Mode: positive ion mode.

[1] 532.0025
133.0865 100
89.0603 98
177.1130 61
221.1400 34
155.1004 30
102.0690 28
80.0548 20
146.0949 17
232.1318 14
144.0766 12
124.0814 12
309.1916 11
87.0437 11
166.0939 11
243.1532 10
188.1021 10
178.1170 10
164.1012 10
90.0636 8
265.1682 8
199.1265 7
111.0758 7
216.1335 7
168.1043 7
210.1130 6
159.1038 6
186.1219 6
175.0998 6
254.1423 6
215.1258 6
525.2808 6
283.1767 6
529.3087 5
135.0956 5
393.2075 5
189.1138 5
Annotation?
By mass alone: 89.0603 C4H9O2+, 87.0437 C4H7O2+. Often a marker: 89.0603 (polyethylene glycol unit); isomers are possible. No confident formula. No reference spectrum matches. RT = 3.8 min

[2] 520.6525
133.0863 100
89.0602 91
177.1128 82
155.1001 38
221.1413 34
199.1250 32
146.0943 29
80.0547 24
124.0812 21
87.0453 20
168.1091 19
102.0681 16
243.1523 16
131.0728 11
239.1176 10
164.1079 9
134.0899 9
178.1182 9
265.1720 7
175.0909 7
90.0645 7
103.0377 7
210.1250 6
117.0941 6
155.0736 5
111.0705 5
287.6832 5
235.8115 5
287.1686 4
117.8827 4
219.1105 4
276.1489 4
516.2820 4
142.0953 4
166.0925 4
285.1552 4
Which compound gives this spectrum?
By mass alone: 89.0602 C4H9O2+. Often a marker: 89.0602 (polyethylene glycol unit); isomers are possible. No confident formula. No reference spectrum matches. RT = 3.8 min

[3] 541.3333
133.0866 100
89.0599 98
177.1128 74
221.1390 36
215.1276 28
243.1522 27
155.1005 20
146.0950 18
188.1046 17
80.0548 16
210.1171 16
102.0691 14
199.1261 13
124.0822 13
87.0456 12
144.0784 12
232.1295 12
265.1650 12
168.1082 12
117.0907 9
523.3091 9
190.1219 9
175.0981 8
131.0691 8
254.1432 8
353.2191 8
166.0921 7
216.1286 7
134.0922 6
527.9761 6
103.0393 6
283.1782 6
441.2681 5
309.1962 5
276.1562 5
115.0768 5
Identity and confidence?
By mass alone: 103.0393 C4H7O3+, 89.0599 C4H9O2+. Often a marker: 89.0599 (polyethylene glycol unit); isomers are possible. No confident formula. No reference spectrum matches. RT = 3.8 min

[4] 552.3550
133.0864 100
89.0594 99
177.1127 65
221.1398 40
243.1521 28
102.0674 22
199.1258 18
210.1163 17
87.0449 16
80.0544 14
188.1039 14
155.1008 13
134.0896 13
166.0938 12
124.0822 11
265.1642 11 C12H25O6+
232.1301 11
144.0770 11
549.9811 10
146.0957 9 C10H12N+
548.6577 9
276.1577 8 C16H22NO3+
254.1467 8
541.0003 8
117.0923 8
298.1680 7
266.1726 7
131.0704 7 C6H11O3+
547.0085 7
178.1172 7
252.1665 7
287.1759 7
175.0934 6
329.8791 6
353.2198 6
541.3377 6
What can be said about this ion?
Best ion formula, uncertain: C30H50NO8+. This scan alone may not settle the call. RT = 3.8 min

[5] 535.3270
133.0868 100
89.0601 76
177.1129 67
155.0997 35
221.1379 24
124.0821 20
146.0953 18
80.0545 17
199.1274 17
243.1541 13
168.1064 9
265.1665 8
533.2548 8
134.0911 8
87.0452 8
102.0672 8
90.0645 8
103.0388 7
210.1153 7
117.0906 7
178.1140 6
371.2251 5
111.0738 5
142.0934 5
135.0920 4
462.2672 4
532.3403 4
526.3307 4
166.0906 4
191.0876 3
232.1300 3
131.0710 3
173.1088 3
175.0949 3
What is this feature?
Best ion formula, uncertain: C30H47O8+. This scan alone may not settle the call. RT = 3.8 min

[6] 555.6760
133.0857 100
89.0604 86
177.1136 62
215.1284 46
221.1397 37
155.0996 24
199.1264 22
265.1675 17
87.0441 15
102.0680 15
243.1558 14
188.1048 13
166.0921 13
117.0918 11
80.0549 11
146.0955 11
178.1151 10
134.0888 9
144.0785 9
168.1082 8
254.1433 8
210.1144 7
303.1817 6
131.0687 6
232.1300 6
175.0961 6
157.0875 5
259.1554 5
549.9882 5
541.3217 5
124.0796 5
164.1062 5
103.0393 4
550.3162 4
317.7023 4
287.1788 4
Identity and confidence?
By mass alone: 146.0955 C10H12N+, 89.0604 C4H9O2+, 87.0441 C4H7O2+. Often a marker: 89.0604 (polyethylene glycol unit); isomers are possible. No confident formula. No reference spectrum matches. RT = 3.8 min

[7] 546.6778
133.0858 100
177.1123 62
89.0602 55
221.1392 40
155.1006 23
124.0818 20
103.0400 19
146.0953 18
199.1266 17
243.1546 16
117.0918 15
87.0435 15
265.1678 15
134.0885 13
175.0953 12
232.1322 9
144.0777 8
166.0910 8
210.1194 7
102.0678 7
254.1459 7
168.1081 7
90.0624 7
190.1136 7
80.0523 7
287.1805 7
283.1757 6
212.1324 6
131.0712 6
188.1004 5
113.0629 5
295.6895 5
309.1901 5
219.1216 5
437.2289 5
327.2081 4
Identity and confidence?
By mass alone: 146.0953 C10H12N+, 117.0918 C6H13O2+, 89.0602 C4H9O2+, 87.0435 C4H7O2+. Often a marker: 89.0602 (polyethylene glycol unit); isomers are possible. No confident formula. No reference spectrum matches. RT = 3.8 min

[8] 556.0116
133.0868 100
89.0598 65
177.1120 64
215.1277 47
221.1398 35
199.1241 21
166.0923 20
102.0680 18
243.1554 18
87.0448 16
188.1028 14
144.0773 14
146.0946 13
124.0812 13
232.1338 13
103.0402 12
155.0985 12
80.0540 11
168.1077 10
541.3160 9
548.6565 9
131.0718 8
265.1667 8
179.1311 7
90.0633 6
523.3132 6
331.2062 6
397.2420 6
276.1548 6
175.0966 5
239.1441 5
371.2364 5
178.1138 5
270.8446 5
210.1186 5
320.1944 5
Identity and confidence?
By mass alone: 89.0598 C4H9O2+, 87.0448 C4H7O2+. Often a marker: 89.0598 (polyethylene glycol unit); isomers are possible. No confident formula. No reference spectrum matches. RT = 3.8 min

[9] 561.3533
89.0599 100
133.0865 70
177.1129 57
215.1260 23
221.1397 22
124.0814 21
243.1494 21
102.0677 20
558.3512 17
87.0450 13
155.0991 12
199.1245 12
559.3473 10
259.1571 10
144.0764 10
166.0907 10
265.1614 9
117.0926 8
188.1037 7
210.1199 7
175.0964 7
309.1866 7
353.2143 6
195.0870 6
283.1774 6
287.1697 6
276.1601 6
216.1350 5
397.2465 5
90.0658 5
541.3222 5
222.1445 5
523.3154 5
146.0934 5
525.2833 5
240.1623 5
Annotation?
By mass alone: 89.0599 C4H9O2+. Often a marker: 89.0599 (polyethylene glycol unit); isomers are possible. No confident formula. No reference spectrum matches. RT = 3.8 min

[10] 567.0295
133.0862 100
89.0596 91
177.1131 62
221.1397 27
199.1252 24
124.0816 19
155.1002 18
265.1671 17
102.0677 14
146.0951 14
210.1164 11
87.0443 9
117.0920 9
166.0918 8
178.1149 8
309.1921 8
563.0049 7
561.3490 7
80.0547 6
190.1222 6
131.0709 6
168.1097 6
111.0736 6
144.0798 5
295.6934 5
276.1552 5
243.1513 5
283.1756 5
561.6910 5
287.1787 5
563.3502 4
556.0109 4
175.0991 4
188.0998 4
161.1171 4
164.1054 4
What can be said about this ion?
By mass alone: 144.0798 C10H10N+, 131.0709 C6H11O3+, 89.0596 C4H9O2+, 87.0443 C4H7O2+. Often a marker: 89.0596 (polyethylene glycol unit); isomers are possible. No confident formula. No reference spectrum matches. RT = 3.8 min

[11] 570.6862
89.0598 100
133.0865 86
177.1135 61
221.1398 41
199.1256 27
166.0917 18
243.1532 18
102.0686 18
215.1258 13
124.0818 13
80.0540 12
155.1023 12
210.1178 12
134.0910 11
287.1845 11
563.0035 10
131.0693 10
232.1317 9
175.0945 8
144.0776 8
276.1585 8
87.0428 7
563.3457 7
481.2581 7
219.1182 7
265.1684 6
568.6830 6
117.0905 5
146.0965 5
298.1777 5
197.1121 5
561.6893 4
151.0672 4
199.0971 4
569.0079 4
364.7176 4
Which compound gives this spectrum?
By mass alone: 146.0965 C10H12N+, 89.0598 C4H9O2+. Often a marker: 89.0598 (polyethylene glycol unit); isomers are possible. No confident formula. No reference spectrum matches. RT = 3.9 min

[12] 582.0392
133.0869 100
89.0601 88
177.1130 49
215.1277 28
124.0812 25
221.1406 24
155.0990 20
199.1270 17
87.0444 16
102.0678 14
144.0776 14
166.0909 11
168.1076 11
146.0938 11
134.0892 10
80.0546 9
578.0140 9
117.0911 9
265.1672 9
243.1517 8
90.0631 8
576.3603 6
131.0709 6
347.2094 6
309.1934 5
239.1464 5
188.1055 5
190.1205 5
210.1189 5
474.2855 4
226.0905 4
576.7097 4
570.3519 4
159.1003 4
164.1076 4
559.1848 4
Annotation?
By mass alone: 131.0709 C6H11O3+, 117.0911 C6H13O2+, 89.0601 C4H9O2+, 87.0444 C4H7O2+. Often a marker: 89.0601 (polyethylene glycol unit); isomers are possible. No confident formula. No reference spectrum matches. RT = 3.9 min

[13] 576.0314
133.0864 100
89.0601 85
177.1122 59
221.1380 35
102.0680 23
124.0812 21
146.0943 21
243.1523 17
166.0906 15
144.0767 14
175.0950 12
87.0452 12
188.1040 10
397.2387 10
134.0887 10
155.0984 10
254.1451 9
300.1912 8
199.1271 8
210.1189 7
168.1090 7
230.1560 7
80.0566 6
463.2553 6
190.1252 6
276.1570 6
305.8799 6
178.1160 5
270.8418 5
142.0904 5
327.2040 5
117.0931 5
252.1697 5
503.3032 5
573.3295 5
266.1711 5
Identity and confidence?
By mass alone: 89.0601 C4H9O2+. Often a marker: 89.0601 (polyethylene glycol unit); isomers are possible. No confident formula. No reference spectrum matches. RT = 3.9 min

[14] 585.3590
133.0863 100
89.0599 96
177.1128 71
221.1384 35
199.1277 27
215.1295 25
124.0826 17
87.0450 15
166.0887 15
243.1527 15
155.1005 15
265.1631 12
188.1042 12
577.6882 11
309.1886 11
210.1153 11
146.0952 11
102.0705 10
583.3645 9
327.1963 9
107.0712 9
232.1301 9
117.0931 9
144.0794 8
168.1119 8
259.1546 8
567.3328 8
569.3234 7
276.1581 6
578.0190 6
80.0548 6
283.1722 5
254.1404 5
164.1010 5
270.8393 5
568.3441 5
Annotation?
By mass alone: 89.0599 C4H9O2+. Often a marker: 89.0599 (polyethylene glycol unit); isomers are possible. No confident formula. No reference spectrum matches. RT = 3.9 min

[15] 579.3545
133.0862 100
89.0601 89
177.1123 82
221.1391 37
199.1275 36
155.1007 34
124.0811 28
102.0687 25
87.0438 17 C4H7O2+
80.0547 14
243.1537 12
265.1631 11 C12H25O6+
175.0972 10 C8H15O4+
134.0903 10
111.0734 10
168.1078 8
232.1320 8
144.0774 8
577.2791 7
166.0899 7
252.1665 7
353.2158 6 C16H33O8+
146.0915 6
314.8668 6
117.0908 6 C6H13O2+
309.1897 6 C14H29O7+
90.0656 6
186.1227 5
296.1939 5
219.1196 5
222.1409 5
397.2515 5
164.1060 5
131.0686 5
283.1783 5
576.8561 5
What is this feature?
Best ion formula, uncertain: C32H51O9+. This scan alone may not settle the call. RT = 3.9 min

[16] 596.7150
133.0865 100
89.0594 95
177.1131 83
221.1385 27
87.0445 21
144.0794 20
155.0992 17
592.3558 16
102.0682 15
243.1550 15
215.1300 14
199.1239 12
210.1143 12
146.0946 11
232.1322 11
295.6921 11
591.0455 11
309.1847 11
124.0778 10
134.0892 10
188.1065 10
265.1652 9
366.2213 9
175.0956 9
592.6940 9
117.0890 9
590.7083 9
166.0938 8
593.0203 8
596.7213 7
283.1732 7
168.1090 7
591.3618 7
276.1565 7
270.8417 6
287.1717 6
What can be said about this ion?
By mass alone: 89.0594 C4H9O2+, 87.0445 C4H7O2+. Often a marker: 89.0594 (polyethylene glycol unit); isomers are possible. No confident formula. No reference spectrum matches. RT = 3.9 min

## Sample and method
Sample origin: Homo sapiens
MS platform: maXis impact HD
Preparation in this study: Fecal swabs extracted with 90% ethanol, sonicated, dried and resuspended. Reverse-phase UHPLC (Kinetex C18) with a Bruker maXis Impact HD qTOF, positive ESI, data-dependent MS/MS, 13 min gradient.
Extract: 90% ethanol-water
Material: stool (fecal swab)
Method: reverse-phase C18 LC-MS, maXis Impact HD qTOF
Study: American Gut Phase 1 - Metabolomics
Accession: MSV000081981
